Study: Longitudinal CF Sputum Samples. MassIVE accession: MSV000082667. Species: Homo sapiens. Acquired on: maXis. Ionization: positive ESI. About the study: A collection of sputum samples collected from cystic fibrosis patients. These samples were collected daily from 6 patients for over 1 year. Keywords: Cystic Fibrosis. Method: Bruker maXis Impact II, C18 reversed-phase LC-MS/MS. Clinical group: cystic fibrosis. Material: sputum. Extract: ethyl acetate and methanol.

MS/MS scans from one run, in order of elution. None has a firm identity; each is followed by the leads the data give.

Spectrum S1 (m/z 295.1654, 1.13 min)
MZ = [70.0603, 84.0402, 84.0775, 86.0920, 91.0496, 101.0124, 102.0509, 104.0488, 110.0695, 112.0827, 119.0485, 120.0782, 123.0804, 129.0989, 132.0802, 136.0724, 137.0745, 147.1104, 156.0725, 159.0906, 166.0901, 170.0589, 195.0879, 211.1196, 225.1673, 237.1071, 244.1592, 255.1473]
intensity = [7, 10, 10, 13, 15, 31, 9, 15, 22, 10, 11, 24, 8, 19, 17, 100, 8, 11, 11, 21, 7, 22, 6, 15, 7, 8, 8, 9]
assignment = ["", "", "", "", "C2H7N2O2+", "", "", "C7H6N+", "", "", "C8H7O+", "", "C8H11O+", "", "C9H10N+", "", "", "", "", "C10H11N2+", "", "", "", "C11H17NO3+•", "", "", "", ""]
[M+H]+ of C15H22N2O4; a weak lead is H-Tyr-Leu-OH, CC(C)CC(NC(=O)C(N)Cc1ccc(O)cc1)C(=O)O or something close to it. Estimated probability 0.66.

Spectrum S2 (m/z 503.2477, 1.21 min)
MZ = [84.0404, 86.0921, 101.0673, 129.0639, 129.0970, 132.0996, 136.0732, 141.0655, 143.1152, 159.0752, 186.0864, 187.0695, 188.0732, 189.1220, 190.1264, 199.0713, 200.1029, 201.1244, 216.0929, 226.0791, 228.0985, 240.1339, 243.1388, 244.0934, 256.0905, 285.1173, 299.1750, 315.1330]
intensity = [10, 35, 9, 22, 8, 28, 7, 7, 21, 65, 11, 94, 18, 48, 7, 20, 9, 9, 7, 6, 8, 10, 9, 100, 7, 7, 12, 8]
assignment = ["", "", "", "", "", "", "", "C6H9N2O2+", "", "C6H11N2O3+", "C7H12N3O3+", "C5H9N5O3+•", "", "C8H17N2O3+", "", "", "C8H14N3O3+", "", "", "", "", "C11H18N3O3+", "", "", "", "", "C18H23N2O2+", "C17H19N2O4+"]
Likely formula C20H34N6O9 ([M+H]+, ion C20H35N6O9+). Estimated probability 0.74.

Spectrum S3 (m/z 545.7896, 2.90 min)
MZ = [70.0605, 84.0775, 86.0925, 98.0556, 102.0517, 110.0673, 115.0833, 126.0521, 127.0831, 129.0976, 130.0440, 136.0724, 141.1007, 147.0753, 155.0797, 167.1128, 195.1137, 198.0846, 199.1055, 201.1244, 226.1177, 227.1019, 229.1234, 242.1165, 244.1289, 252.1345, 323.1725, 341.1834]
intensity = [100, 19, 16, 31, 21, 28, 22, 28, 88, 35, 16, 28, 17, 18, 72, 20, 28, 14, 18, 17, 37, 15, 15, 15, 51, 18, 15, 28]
Small ions: 147.0753 C5H11N2O3+.

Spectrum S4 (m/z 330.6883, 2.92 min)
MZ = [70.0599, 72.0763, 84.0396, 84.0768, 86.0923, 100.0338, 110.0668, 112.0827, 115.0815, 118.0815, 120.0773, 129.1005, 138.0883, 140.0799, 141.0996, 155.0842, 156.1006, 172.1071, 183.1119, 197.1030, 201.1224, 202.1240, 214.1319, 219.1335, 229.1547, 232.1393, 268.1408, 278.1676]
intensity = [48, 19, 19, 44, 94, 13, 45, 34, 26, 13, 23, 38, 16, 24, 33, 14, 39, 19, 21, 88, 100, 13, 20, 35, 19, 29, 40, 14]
No annotation.

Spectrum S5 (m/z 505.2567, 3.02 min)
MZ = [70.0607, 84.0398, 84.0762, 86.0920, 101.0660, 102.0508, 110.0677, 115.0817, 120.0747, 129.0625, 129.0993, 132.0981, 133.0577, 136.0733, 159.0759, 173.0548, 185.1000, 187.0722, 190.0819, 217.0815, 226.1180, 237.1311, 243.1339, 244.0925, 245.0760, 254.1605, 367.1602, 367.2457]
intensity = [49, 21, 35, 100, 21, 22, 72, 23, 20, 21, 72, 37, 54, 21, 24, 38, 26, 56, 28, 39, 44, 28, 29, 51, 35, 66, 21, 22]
Small ions: 173.0548 C6H9N2O4+, 159.0759 C6H11N2O3+.

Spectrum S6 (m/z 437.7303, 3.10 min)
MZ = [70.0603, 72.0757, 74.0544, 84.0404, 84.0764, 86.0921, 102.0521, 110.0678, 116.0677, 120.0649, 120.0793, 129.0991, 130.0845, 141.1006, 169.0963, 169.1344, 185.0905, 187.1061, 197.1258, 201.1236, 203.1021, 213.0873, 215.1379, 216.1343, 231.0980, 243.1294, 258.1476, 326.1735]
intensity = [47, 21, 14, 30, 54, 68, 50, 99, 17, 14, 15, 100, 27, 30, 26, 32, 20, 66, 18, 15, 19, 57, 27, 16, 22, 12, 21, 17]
Small ions: 120.0649 C4H10NO3+.

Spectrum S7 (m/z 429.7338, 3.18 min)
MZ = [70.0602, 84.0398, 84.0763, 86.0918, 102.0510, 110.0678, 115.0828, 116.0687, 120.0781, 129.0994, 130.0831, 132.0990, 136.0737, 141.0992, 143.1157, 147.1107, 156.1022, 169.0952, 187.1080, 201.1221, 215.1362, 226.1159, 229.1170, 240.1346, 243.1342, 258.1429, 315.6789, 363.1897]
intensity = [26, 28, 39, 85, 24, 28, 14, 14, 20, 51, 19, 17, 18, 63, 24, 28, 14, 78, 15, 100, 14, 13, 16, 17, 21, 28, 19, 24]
Small ions: 156.1022 C8H14NO2+.

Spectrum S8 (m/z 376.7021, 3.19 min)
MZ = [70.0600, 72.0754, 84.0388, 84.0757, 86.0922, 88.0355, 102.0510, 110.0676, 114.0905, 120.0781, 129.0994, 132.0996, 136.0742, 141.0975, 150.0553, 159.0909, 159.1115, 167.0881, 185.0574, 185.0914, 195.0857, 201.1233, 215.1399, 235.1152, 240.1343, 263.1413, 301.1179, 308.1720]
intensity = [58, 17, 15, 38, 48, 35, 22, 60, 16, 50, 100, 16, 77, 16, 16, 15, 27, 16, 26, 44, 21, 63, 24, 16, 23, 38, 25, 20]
Small ions: 159.0909 C10H11N2+. Commonly read as 159.0909 (tryptophan immonium), though other structures fit.

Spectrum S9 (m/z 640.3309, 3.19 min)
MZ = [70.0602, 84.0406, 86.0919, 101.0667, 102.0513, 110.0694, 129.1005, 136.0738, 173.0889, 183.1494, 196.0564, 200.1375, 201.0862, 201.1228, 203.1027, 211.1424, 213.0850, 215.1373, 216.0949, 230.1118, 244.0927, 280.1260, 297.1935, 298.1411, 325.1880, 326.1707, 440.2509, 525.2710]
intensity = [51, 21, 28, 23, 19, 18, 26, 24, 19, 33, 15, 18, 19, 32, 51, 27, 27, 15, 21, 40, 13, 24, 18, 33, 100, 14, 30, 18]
assignment = ["", "", "", "", "", "", "", "", "", "C10H19N2O+", "", "", "C8H13N2O4+", "C9H17N2O3+", "", "", "C7H11N5O3+•", "", "C6H12N6O3+•", "", "", "", "", "C14H16N7O+", "", "", "", "C19H39N7O10+•"]
Likely formula C28H45N7O10 ([M+H]+, ion C28H46N7O10+). Likely class: Polypeptides. This scan alone may not settle the call. Estimated probability 0.92.

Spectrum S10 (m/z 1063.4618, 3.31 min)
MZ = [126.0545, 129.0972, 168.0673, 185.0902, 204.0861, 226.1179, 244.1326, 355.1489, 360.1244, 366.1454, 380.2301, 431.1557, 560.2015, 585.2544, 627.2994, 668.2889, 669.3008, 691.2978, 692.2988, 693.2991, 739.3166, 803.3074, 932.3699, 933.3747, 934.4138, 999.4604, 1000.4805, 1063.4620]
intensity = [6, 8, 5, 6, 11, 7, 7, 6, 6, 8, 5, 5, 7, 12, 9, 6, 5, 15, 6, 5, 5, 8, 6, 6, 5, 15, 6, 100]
Mass differences fit C5H7NO3 to 934.4138. Small ions: 126.0545 C6H8NO2+.

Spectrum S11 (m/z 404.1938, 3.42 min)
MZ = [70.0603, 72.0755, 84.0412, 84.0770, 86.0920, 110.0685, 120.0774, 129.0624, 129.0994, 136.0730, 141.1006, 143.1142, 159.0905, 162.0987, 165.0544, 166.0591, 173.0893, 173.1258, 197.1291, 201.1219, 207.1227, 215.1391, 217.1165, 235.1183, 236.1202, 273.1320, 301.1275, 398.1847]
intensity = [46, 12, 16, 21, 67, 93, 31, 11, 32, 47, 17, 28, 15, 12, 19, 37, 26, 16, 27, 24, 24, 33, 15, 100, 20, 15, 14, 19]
Small ions: 159.0905 C10H11N2+.

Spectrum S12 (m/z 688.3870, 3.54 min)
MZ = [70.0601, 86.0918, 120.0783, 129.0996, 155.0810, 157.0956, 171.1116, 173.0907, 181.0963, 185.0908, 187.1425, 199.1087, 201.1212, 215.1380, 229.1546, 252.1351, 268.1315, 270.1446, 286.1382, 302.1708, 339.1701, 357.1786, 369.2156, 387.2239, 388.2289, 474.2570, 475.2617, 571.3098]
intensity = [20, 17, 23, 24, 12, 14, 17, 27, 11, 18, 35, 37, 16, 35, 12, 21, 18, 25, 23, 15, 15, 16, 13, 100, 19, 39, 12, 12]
Small ions: 173.0907 C7H13N2O3+, 155.0810 C7H11N2O2+.

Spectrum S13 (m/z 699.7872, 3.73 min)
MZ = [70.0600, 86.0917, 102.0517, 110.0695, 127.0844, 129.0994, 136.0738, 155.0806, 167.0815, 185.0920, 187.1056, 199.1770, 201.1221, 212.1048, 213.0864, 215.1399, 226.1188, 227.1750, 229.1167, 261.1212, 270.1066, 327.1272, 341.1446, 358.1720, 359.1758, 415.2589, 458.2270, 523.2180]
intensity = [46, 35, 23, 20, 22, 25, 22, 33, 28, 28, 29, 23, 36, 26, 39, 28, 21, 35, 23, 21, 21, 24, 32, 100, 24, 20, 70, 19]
Unknown.

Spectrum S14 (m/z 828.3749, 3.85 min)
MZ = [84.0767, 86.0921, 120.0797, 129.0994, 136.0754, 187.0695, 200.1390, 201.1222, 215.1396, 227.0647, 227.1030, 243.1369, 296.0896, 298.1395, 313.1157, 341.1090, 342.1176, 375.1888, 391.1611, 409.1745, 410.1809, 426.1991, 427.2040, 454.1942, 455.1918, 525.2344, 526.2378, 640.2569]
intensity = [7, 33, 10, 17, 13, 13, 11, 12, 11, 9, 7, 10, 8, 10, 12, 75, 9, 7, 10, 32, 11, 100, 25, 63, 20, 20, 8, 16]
Unknown.

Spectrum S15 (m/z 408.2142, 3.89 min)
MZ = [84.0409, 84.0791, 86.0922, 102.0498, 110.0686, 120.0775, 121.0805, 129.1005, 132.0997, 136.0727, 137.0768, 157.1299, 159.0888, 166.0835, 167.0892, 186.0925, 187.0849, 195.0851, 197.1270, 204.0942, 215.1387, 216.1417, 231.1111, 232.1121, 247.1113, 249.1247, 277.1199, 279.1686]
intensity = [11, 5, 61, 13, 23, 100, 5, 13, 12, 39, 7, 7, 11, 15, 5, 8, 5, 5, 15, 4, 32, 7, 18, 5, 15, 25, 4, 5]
assignment = ["", "", "", "", "", "", "", "", "", "", "", "", "", "", "", "", "", "C7H15O6+", "C10H17N2O2+", "", "C10H19N2O3+", "", "C13H15N2O2+", "", "C18H15O+", "", "", "C15H23N2O3+"]
[M+H]+ of C20H29N3O6; a weak lead is Glu-Ile-Phe, CCC(C)C(NC(=O)C(N)CCC(=O)O)C(=O)NC(Cc1ccccc1)C(=O)O or something close to it. This scan alone may not settle the call. Estimated probability 0.52.
Structure candidates for C20H29N3O6 [M+H]+, most likely first: Glu-Leu-Phe, CC(C)CC(NC(=O)C(N)CCC(=O)O)C(=O)NC(Cc1ccccc1)C(=O)O, p=30%; Glu-Ile-Phe, CCC(C)C(NC(=O)C(N)CCC(=O)O)C(=O)NC(Cc1ccccc1)C(=O)O, p=25%; not listed, p=45%

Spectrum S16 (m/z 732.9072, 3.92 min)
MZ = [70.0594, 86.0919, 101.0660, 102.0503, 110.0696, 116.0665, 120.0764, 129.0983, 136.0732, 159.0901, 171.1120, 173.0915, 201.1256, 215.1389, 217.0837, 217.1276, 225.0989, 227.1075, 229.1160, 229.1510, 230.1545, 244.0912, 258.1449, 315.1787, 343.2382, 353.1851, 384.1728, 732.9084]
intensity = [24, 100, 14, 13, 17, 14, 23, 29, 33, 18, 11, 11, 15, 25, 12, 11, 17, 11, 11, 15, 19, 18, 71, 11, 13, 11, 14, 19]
Small ions: 173.0915 C7H13N2O3+.

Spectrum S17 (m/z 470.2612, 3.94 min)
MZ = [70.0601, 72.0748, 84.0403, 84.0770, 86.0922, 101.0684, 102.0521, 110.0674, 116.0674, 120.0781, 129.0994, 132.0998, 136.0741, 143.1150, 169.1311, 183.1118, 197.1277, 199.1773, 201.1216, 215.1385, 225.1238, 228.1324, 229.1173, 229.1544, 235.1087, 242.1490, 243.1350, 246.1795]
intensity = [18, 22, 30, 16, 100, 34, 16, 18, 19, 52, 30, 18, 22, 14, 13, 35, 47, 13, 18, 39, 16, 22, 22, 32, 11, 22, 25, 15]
Best ion formula, uncertain: C20H40NO11+. This spectrum alone may not be enough to confirm it. Some main peaks are unassigned, so the spectrum may be mixed.

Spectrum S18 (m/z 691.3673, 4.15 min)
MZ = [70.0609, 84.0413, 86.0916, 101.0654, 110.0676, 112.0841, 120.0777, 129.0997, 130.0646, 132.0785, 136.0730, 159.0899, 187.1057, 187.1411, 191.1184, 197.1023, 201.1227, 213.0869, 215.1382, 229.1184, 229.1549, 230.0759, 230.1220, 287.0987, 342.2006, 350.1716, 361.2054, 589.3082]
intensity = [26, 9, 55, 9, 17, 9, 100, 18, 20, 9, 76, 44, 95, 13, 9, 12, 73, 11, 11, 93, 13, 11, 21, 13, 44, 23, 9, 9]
assignment = ["", "", "", "", "", "", "", "", "C9H8N+", "", "", "", "", "", "", "", "C9H17N2O3+", "", "C10H19N2O3+", "", "C11H21N2O3+", "C8H12N3O5+", "", "C10H15N4O6+", "C16H28N3O5+", "", "C15H29N4O6+", "C31H45N2O9+"]
Best ion formula, uncertain: C33H51N6O10+. Estimated probability 0.53.

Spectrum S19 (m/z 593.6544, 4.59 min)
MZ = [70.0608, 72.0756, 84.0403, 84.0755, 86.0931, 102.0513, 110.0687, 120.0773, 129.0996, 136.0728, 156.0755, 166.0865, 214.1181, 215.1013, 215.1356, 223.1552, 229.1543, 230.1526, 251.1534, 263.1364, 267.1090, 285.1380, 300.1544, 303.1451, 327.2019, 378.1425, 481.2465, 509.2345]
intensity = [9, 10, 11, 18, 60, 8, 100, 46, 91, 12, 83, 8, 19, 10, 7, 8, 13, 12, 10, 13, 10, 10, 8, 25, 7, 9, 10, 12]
Small ions: 166.0865 C9H12NO2+, 156.0755 C6H10N3O2+.
